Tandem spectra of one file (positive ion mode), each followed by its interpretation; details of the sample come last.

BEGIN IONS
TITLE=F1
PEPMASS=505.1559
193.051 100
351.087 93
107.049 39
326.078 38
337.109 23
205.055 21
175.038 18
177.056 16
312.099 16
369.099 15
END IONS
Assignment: No annotation. It comes off at 6.8 min.

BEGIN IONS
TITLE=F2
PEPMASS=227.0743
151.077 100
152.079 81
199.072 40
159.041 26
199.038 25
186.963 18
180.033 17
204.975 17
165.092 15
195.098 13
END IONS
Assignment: No annotation. It comes off at 6.8 min.

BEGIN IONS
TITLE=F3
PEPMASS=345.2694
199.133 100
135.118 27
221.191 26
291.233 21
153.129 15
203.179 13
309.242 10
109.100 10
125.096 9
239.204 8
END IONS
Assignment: Low-mass fragments fit 135.118 C10H15+. It comes off at 6.9 min.

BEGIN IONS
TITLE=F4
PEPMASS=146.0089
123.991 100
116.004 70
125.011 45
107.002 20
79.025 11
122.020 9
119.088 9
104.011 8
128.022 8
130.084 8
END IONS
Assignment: Not annotated. It comes off at 7.3 min.

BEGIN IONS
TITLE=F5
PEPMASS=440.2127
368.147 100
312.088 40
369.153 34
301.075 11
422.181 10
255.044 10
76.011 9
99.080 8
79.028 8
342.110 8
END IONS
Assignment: Not annotated. It comes off at 7.4 min.

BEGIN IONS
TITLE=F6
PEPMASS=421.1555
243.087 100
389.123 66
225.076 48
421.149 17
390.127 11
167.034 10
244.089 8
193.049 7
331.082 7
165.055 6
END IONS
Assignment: [M+H]+ of C21H24O9; best candidate, uncertain: COC(=O)c1cc(OC)cc(OC)c1C(=O)c1coc(CC(C)OC)c(OC)c1=O. A better scan would help confirm this. It comes off at 7.5 min.
Chance of each structure for C21H24O9 [M+H]+: 0.63 COC(=O)c1cc(OC)cc(OC)c1C(=O)c1coc(CC(C)OC)c(OC)c1=O; 0.37 none of these
Fragment ions: 165.055 C9H9O3+; 167.034 C8H7O4+; 193.049 C10H9O4+; 225.076 C11H13O5+; 243.087 C11H15O6+; 331.082 C17H15O7+; 389.123 C20H21O8+; 421.149 C21H25O9+ (precursor)

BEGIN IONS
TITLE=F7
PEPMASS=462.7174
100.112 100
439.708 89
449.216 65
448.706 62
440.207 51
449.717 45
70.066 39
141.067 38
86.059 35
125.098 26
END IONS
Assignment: Low-mass fragments fit 100.112 C6H14N+, 86.059 C4H8NO+, 70.066 C4H8N+. It comes off at 7.5 min.

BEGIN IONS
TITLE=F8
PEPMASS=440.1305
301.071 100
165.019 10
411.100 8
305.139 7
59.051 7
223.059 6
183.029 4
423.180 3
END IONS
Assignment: Ranked ion formulas (unconfirmed): C22H22N3O5S+, score 0.19. It comes off at 7.5 min.

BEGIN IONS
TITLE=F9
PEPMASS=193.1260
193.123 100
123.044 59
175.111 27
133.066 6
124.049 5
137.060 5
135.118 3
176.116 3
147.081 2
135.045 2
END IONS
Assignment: C12H17O2+; most likely C12H16O2 as [M+H]+. No structure assigned. It comes off at 7.7 min.
Fragment ions: 123.044 C7H7O2+; 133.066 C9H9O+; 135.118 C10H15+; 137.060 C8H9O2+; 147.081 C10H11O+; 175.111 C12H15O+; 193.123 C12H17O2+ (precursor)

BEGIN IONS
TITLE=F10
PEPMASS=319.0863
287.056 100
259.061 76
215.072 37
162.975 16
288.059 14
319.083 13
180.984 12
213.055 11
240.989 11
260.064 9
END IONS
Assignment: Best ion formula, uncertain: C16H15O7+. It comes off at 7.8 min.
Fragment ions: 213.055 C13H9O3+; 215.072 C13H11O3+; 259.061 C14H11O5+; 287.056 C15H11O6+; 319.083 C16H15O7+ (precursor)

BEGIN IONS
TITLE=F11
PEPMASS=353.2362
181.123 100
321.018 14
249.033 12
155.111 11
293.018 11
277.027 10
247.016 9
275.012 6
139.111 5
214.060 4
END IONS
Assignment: Best ion formula, uncertain: C20H33O5+. The call may need more than this one scan. It comes off at 8.0 min.
Fragment ions: 139.111 C9H15O+; 181.123 C11H17O2+

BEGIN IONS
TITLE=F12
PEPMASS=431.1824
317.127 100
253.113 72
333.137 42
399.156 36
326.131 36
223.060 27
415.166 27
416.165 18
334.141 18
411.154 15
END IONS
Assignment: Mass differences fit CH4O to 399.156. It comes off at 8.4 min.

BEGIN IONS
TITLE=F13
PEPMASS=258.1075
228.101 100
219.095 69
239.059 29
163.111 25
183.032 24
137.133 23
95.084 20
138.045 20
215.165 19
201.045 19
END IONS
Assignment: Not annotated. It comes off at 8.5 min.

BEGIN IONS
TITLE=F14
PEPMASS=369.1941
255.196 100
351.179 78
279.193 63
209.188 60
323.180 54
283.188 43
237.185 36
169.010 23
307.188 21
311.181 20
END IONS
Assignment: [M+Na]+ of C17H30O7; a weak lead is 3-Hydroxytetradecane-1,3,4-tricarboxylate, CCCCCCCCCCC(C(=O)O)C(O)(CCC(=O)O)C(=O)O or something close to it. It comes off at 8.7 min.
Chance of each structure for C17H30O7 [M+Na]+: 0.43 3-Hydroxytetradecane-1,3,4-tricarboxylate, CCCCCCCCCCC(C(=O)O)C(O)(CCC(=O)O)C(=O)O; 0.13 2-hydroxytetradecane-1,2,3-tricarboxylic acid, CCCCCCCCCCCC(C(=O)O)C(O)(CC(=O)O)C(=O)O; 0.06 2,3-dihydroxy-2-tridecanoylbutanedioic acid, CCCCCCCCCCCCC(=O)C(O)(C(=O)O)C(O)C(=O)O; 0.04 2-hydroxy-2-(2-oxo-2-undecoxyethyl)butanedioic acid, CCCCCCCCCCCOC(=O)CC(O)(CC(=O)O)C(=O)O; 0.03 1-dodecoxyethane-1,1,2-tricarboxylic acid, CCCCCCCCCCCCOC(CC(=O)O)(C(=O)O)C(=O)O; 0.31 none of these
Fragment ions: 169.010 C5H6NaO5+; 209.188 C12H26NaO+; 255.196 C15H27O3+; 279.193 C15H28NaO3+; 283.188 C14H28NaO4+; 307.188 C16H28NaO4+; 311.181 C15H28NaO5+; 351.179 C17H28NaO6+

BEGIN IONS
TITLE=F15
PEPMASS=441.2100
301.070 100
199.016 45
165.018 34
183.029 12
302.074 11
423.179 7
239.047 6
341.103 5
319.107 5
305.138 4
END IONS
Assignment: Best ion formula, uncertain: C23H34ClO6+. A better scan would help confirm this. Much of the strong signal is not assigned to this ion. It comes off at 8.7 min.

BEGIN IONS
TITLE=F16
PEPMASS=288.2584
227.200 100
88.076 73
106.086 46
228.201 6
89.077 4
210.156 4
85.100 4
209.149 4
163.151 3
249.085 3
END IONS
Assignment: Low-mass fragments fit 88.076 C4H10NO+. It comes off at 8.8 min.

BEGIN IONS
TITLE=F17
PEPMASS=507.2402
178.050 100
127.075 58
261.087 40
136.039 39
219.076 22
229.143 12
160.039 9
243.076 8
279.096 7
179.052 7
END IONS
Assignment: C25H35N2O9+; most likely C25H34N2O9 as [M+H]+. No structure assigned. Another ion of the same compound would help confirm this. It comes off at 8.9 min.
Fragment ions: 127.075 C7H11O2+; 136.039 C7H6NO2+; 160.039 C9H6NO2+; 178.050 C9H8NO3+; 219.076 C11H11N2O3+; 229.143 C12H21O4+; 243.076 C13H11N2O3+; 261.087 C13H13N2O4+; 279.096 C13H15N2O5+

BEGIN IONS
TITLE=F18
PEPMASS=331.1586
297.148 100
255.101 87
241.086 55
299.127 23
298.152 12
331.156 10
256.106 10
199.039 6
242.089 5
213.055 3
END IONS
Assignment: C19H23O5+; most likely C19H22O5 as [M+H]+. No structure assigned. Class: Coumarins and derivatives. It comes off at 9.0 min.
Fragment ions: 199.039 C12H7O3+; 241.086 C15H13O3+; 255.101 C16H15O3+; 299.127 C18H19O4+; 331.156 C19H23O5+ (precursor)

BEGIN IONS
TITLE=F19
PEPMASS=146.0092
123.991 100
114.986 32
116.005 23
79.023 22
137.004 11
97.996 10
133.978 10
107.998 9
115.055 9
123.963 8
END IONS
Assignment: No confident match or formula. It comes off at 9.1 min.

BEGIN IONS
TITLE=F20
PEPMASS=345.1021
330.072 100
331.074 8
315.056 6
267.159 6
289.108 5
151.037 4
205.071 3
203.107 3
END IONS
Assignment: Best ion formula, uncertain: C18H17O7+. It comes off at 9.1 min.
Chance of each structure for C18H16O7 [M+H]+: 0.12 Cirsilineol, COc1cc(-c2cc(=O)c3c(O)c(OC)c(OC)cc3o2)ccc1O; 0.07 Eupatorin, COc1ccc(-c2cc(=O)c3c(O)c(OC)c(OC)cc3o2)cc1O; 0.06 Ayanin, COc1cc(O)c2c(=O)c(OC)c(-c3ccc(OC)c(O)c3)oc2c1; 0.04 Eupatilin, COc1ccc(-c2cc(=O)c3c(O)c(OC)c(O)cc3o2)cc1OC; 0.04 Pachypodol, COc1cc(O)c2c(=O)c(OC)c(-c3ccc(O)c(OC)c3)oc2c1; 0.67 none of these
Fragment ions: 289.108 C16H17O5+

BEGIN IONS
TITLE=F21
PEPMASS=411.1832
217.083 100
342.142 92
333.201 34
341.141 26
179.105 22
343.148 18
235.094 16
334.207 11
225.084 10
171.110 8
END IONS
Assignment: Best ion formula, uncertain: C22H28NaO6+. A better scan would help confirm this. It comes off at 9.2 min.
Fragment ions: 179.105 C9H16NaO2+; 217.083 C11H14NaO3+; 235.094 C11H16NaO4+; 341.141 C20H21O5+

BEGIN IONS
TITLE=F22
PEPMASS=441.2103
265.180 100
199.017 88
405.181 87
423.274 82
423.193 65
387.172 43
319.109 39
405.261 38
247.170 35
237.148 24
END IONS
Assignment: C23H34ClO6+; most likely C23H33ClO6 as [M+H]+. No structure assigned. A better scan would help confirm this. It comes off at 9.2 min.
Fragment ions: 237.148 C14H21O3+; 247.170 C16H23O2+; 265.180 C16H25O3+; 387.172 C23H28ClO3+; 405.181 C23H30ClO4+; 423.193 C23H32ClO5+

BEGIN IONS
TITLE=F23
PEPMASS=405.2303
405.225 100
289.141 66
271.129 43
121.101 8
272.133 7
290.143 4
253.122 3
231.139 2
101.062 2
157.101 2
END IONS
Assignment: [M+Na]+ of C21H34O6; a weak lead is CCCCCC(=O)OC1C=C2COC(O)C2(O)C2(C)C(O)CCC(C)(C)C12 or something close to it. A better scan would help confirm this. It comes off at 9.3 min.
Chance of each structure for C21H34O6 [M+Na]+: 0.34 CCCCCC(=O)OC1C=C2COC(O)C2(O)C2(C)C(O)CCC(C)(C)C12; 0.66 none of these
Fragment ions: 121.101 C9H13+; 271.129 C15H20NaO3+; 289.141 C15H22NaO4+; 405.225 C21H34NaO6+ (precursor)

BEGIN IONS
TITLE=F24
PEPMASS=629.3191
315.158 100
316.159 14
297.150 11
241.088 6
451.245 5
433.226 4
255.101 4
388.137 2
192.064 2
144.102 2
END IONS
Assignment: Best ion formula, uncertain: C38H45O8+. Another ion of the same compound would help confirm this. It comes off at 9.4 min.
Fragment ions: 241.088 C15H13O3+; 255.101 C16H15O3+; 297.150 C19H21O3+; 315.158 C19H23O4+; 433.226 C24H33O7+

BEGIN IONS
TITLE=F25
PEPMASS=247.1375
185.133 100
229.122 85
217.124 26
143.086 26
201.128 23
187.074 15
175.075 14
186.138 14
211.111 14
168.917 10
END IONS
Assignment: No confident match or formula. It comes off at 9.5 min.

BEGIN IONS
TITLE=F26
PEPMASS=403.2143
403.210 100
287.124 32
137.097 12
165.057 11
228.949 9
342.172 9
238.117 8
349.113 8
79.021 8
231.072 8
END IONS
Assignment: No confident match or formula. It comes off at 9.6 min.

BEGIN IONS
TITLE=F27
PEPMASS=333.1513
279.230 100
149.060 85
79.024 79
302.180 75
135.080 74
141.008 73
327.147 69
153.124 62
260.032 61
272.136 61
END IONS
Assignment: No annotation. It comes off at 9.6 min.

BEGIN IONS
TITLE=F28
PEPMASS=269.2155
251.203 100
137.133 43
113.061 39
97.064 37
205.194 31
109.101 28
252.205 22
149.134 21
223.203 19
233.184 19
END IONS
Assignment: Mass differences fit H2O to 251.203. It comes off at 9.7 min.

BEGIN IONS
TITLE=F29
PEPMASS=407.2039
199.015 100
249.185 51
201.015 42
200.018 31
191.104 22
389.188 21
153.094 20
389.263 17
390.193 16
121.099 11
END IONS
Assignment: [M+H]+ of C23H31ClO4; a weak lead is Ilicicolin C, CC(=CCc1c(O)c(Cl)c(C)c(C=O)c1O)CCC1(C)C(C)CCC(=O)C1C or something close to it. A better scan would help confirm this. It comes off at 9.8 min.
Chance of each structure: 0.21 Ilicicolin C, CC(=CCc1c(O)c(Cl)c(C)c(C=O)c1O)CCC1(C)C(C)CCC(=O)C1C as [M+H]+; 0.16 LL-Z1272alpha epoxide, CC(=CCc1c(O)c(Cl)c(C)c(C=O)c1O)CCC=C(C)CCC1OC1(C)C as [M+H]+; 0.07 C=C1CCC(O)C(C)(C)C1CCC(C)=CCc1c(O)c(Cl)c(C)c(C=O)c1O as [M+H]+; 0.03 C=C(C)C(O)CCC(C)=CCCC(C)=CCc1c(O)c(Cl)c(C)c(C=O)c1O as [M+H]+; 0.03 Chlorocylindrocarpol, CC(=CCc1c(O)c(Cl)c(C)c(C=O)c1O)CCC=C(C)CCC(O)C(C)(C)O as [M+H-H2O]+; 0.50 none of these
Fragment ions: 199.015 C9H8ClO3+; 249.185 C16H25O2+; 389.188 C23H30ClO3+

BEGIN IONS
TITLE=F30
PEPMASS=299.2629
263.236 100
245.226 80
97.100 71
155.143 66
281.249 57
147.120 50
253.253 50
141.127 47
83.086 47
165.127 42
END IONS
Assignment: Best ion formula, uncertain: C18H35O3+. It comes off at 10.0 min.
Fragment ions: 83.086 C6H11+; 97.100 C7H13+; 141.127 C9H17O+; 155.143 C10H19O+; 245.226 C18H29+; 253.253 C17H33O+; 263.236 C18H31O+; 281.249 C18H33O2+

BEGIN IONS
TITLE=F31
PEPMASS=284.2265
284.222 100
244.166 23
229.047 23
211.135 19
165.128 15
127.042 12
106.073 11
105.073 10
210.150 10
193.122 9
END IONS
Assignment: No confident match or formula. It comes off at 10.0 min.

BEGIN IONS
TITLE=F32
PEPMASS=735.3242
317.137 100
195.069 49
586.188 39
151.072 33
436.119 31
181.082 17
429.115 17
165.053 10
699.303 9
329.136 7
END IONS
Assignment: Best ion formula, uncertain: C42H48NaO10+. Another ion of the same compound would help confirm this. It comes off at 10.1 min.
Fragment ions: 151.072 C7H12NaO2+; 165.053 C7H10NaO3+; 429.115 C20H22NaO9+

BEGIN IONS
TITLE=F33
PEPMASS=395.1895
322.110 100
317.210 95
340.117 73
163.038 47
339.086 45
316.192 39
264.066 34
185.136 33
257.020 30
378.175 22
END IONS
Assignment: Unknown. It comes off at 10.2 min.

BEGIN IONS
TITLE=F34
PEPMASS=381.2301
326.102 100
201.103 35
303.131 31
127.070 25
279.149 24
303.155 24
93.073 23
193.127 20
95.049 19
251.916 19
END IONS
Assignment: Best ion formula, uncertain: C19H34NaO6+. Another ion of the same compound would help confirm this. It comes off at 10.3 min.

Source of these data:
Acquired on: Maxis II HD Bruker q-TOF
Method: filtering window 2 Da
Material: NIH natural products library plate 15
Title: Filtering window from 0.5 to 10 Da - NIH natural products plate 15
Keywords: Spectral libraries, Filtering windows, NIH
